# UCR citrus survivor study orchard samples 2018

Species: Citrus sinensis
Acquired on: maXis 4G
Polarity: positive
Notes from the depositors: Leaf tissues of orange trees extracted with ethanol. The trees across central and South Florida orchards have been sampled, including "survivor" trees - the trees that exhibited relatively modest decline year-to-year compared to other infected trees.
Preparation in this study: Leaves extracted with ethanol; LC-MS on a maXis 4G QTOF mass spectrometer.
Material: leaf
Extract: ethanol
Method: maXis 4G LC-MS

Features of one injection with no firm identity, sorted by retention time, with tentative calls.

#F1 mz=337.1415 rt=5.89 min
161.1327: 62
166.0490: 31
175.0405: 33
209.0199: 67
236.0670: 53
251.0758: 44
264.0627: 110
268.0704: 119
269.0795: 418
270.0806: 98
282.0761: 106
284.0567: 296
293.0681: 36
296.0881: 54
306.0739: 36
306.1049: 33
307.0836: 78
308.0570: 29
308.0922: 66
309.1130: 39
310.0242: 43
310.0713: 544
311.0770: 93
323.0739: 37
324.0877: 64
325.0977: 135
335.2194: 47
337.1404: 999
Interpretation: Ion formula probably C19H22NaO4+.

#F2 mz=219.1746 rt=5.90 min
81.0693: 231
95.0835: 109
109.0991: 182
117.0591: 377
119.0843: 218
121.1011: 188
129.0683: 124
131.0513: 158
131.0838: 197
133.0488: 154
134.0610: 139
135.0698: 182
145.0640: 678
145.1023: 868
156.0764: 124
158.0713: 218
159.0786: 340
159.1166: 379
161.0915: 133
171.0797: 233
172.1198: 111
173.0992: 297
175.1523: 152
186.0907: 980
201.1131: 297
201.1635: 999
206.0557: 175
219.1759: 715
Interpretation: Neutral losses: H2O to 201.1635. By mass alone: 159.1166 C12H15+, 121.1011 C9H13+, 81.0693 C6H9+.

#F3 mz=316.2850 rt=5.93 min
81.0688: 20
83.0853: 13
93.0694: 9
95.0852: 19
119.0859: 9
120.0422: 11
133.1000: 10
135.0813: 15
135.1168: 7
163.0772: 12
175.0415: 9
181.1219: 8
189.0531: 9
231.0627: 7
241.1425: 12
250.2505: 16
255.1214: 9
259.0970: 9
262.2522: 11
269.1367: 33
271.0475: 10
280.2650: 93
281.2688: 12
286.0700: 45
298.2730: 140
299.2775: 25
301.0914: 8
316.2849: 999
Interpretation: C18H38NO3+; most likely C18H37NO3 as [M+H]+. No structure assigned.

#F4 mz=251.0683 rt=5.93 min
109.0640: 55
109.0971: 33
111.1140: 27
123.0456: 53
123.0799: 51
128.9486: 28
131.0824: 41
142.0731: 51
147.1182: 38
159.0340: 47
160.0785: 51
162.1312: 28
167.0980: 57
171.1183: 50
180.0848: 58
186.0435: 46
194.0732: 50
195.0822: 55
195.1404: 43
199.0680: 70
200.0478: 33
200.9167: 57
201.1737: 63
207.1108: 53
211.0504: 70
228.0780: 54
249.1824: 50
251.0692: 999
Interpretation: Ion formula C14H12NaO3+; adduct and structure open. Another ion of the same compound would help confirm this.

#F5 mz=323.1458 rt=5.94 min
81.0700: 22 C6H9+
105.0705: 24 C8H9+
109.1018: 27 C8H13+
119.0862: 23 C9H11+
131.0835: 27
133.1019: 43 C10H13+
145.1001: 91
159.1174: 33 C12H15+
160.1180: 19
161.1333: 102 C12H17+
162.1350: 24
201.1655: 100
202.1684: 62
203.0710: 232 C12H11O3+
219.1723: 35
221.0822: 20
253.0426: 16
255.0620: 19
281.0787: 255
282.0788: 44
285.1174: 21
290.0826: 16
297.1111: 20
299.0881: 55
300.0946: 24
305.1366: 22 C15H22NaO5+ (loss of H2O)
321.1219: 19
323.1461: 999 precursor
Interpretation: Ion formula probably C15H24NaO6+. Another ion of the same compound would help confirm this. Confidence 0.76.

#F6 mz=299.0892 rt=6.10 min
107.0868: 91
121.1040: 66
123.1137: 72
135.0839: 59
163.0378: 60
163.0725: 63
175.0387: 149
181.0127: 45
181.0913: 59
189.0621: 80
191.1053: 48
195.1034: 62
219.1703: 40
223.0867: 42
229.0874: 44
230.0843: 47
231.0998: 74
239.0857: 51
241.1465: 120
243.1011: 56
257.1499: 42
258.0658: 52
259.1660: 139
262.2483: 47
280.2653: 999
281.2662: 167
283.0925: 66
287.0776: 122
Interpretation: Ion formula probably C15H16NaO5+. This scan alone may not settle the call. Much of the strong signal is not assigned to this ion.

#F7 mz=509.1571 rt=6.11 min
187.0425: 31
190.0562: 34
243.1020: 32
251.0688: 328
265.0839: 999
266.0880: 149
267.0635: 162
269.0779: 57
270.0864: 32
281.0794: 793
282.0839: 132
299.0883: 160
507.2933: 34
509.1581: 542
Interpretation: C29H26NaO7+; most likely C29H26O7 as [M+Na]+. No structure assigned.

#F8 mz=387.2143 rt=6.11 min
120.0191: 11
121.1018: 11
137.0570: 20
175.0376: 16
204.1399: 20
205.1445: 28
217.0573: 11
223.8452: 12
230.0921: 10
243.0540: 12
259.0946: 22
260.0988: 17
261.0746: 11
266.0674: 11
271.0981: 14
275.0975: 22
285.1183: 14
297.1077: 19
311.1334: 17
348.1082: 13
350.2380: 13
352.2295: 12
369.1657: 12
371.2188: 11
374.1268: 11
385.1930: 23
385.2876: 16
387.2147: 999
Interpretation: Ion formula probably C21H32NaO5+.
